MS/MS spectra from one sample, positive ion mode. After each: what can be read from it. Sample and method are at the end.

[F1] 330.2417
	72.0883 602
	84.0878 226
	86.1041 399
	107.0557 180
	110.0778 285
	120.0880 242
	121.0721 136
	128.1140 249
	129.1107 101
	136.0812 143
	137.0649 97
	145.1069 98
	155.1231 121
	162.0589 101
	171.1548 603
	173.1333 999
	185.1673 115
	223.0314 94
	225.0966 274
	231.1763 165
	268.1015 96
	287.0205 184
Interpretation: Best ion formula, uncertain: C16H32N3O4+. Some main peaks are unassigned, so the spectrum may be mixed. Retention time: 3.3 min.

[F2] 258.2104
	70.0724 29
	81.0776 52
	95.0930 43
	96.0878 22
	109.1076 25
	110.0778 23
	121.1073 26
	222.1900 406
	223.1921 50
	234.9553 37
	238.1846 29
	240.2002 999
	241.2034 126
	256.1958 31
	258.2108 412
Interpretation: Mass differences fit H2O to 240.2002, 2 H2O to 222.1900. Retention time: 3.3 min.

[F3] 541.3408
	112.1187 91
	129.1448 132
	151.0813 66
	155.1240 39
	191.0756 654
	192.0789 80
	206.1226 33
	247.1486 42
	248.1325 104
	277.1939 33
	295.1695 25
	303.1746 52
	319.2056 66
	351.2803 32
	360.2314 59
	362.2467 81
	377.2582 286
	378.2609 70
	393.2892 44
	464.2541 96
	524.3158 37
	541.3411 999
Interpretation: Ion C30H45N4O5+, likely [M+H]+ of C30H44N4O5; structure open. Retention time: 3.3 min.
Peaks: m/z 247.1486 C19H19+; m/z 277.1939 C16H25N2O2+; m/z 464.2541 C27H34N3O4+ (C3H11NO lost); m/z 524.3158 C30H42N3O5+ (NH3 lost); m/z 541.3411 precursor

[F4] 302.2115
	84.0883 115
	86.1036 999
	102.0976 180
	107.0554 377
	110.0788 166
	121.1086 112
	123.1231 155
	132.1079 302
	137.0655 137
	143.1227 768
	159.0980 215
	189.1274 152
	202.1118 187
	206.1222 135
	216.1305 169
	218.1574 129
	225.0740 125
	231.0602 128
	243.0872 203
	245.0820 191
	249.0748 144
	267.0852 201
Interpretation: Best ion formula, uncertain: C14H28N3O4+. A better scan would help confirm this. Some main peaks are unassigned, so the spectrum may be mixed. Retention time: 3.3 min.

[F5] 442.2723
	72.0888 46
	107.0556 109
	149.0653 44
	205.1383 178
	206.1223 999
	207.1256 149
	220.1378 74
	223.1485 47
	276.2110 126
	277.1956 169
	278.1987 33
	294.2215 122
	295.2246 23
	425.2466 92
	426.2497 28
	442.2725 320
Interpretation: Best ion formula, uncertain: C25H36N3O4+. A better scan would help confirm this. Some main peaks are unassigned, so the spectrum may be mixed. Retention time: 3.4 min.

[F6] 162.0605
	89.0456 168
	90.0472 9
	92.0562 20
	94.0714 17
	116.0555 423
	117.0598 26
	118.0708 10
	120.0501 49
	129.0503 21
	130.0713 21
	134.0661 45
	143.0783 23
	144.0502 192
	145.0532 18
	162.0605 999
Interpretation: Best ion formula, uncertain: C6H12NO2S+. A better scan would help confirm this. Retention time: 3.4 min.

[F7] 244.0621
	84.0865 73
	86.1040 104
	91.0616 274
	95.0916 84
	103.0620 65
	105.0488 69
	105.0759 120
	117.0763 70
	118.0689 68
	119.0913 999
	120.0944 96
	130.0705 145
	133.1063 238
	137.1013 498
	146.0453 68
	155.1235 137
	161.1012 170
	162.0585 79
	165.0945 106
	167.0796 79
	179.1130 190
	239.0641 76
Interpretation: Best ion formula, uncertain: C8H15NNaO4S+. Another ion of the same compound would help confirm this. Retention time: 3.4 min.

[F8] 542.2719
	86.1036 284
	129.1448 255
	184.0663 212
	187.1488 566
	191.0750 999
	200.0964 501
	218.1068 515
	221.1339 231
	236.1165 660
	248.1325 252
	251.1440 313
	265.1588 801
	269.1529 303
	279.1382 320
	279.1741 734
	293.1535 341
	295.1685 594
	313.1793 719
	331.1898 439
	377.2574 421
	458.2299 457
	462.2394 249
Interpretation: Ion C25H40N3O10+, likely [M+H]+ of C25H39N3O10; structure open. Retention time: 3.4 min.
Ranked candidates for C25H39N3O10 [M+H]+: CC(C)CC(NC(=O)C(NCC(=O)C(O)C(O)C(O)CO)C(C)O)C(=O)NC(Cc1ccccc1)C(=O)O (in silico), p=0.11; CCC(C)C(NC(=O)C(NCC(=O)C(O)C(O)C(O)CO)C(C)O)C(=O)NC(Cc1ccccc1)C(=O)O (in silico), p=0.07; other, p=0.82
Peaks: m/z 187.1488 C14H19+; m/z 221.1339 C17H17+; m/z 251.1440 C18H19O+; m/z 377.2574 C19H37O7+; m/z 458.2299 C24H32N3O6+ (CH8O4 lost)

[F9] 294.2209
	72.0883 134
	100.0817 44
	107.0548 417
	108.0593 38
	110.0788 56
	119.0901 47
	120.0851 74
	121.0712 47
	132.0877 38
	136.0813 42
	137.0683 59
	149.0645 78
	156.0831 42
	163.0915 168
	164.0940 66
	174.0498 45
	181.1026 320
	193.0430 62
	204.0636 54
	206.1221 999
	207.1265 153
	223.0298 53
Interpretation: Best ion formula, uncertain: C16H28N3O2+. Some main peaks are unassigned, so the spectrum may be mixed. Retention time: 3.4 min.

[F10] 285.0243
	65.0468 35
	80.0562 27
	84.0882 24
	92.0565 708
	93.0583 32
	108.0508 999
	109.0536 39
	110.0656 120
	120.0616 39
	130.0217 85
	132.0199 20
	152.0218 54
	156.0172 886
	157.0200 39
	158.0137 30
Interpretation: Best ion formula, uncertain: C10H10ClN4O2S+. A better scan would help confirm this. Some main peaks are unassigned, so the spectrum may be mixed. Retention time: 3.4 min.

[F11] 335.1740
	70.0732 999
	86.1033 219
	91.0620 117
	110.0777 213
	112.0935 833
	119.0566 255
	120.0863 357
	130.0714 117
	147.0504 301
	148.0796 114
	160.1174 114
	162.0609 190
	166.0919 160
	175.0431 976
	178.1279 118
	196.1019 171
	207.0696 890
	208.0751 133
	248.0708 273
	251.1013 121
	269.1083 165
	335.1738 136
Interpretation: Best ion formula, uncertain: C16H23N4O4+. A better scan would help confirm this. Some main peaks are unassigned, so the spectrum may be mixed. Retention time: 3.4 min.

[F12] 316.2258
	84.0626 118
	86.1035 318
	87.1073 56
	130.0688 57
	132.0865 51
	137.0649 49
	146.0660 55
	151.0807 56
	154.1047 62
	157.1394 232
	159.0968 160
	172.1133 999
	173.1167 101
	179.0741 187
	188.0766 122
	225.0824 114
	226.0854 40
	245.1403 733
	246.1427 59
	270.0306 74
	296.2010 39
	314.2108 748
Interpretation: Best ion formula, uncertain: C15H30N3O4+. A better scan would help confirm this. Retention time: 3.4 min.

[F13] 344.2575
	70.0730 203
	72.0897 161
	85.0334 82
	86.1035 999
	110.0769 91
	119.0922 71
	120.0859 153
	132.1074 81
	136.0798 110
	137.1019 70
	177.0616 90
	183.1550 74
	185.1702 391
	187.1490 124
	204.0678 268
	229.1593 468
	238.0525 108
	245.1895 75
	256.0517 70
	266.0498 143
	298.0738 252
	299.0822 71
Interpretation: Best ion formula, uncertain: C17H34N3O4+. A better scan would help confirm this. Some main peaks are unassigned, so the spectrum may be mixed. Retention time: 3.5 min.

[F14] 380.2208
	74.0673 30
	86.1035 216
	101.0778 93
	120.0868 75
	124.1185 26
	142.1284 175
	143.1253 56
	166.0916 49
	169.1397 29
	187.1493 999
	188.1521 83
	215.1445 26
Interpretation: Ion C19H30N3O5+, likely [M+H]+ of C19H29N3O5; structure open. Class: Polypeptides. Retention time: 3.5 min.
Ranked candidates for C19H29N3O5 [M+H]+: Thr-Leu-Phe, CC(C)CC(NC(=O)C(N)C(C)O)C(=O)NC(Cc1ccccc1)C(=O)O, p=0.12; Thr-Ile-Phe, CCC(C)C(NC(=O)C(N)C(C)O)C(=O)NC(Cc1ccccc1)C(=O)O, p=0.11; other, p=0.77
Peaks: m/z 187.1493 C14H19+

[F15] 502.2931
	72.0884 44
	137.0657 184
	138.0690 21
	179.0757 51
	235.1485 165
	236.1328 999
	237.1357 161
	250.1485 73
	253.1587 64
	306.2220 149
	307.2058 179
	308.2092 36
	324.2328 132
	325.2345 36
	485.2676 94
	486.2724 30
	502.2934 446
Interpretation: Best ion formula, uncertain: C27H40N3O6+. Retention time: 3.5 min.
Ranked candidates for C27H39N3O6 [M+H]+: COc1cc(CCC(=O)NCCCN(CCCCN)C(=O)CCc2ccc(O)c(OC)c2)ccc1O (in silico), p=0.09; COc1cc(CCC(=O)NCCCCNCCCNC(=O)CCc2ccc(O)c(OC)c2)ccc1O (in silico), p=0.04; other, p=0.87
Peaks: m/z 235.1485 C18H19+; m/z 485.2676 C27H37N2O6+ (NH3 lost); m/z 502.2934 precursor

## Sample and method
Sample origin: Mus musculus
Acquired on: impact
Method: LC-MS C18 positive ESI, maXis Impact
Health: Chagas disease (infected)
Latitude and longitude as deposited: 32.84 N, 117.26 W
Time: day 21 post-infection
Infection phase: post
Extract: 50% methanol
Treatment: Trypanosoma cruzi infection (CL+Luc)
Material: feces
Repository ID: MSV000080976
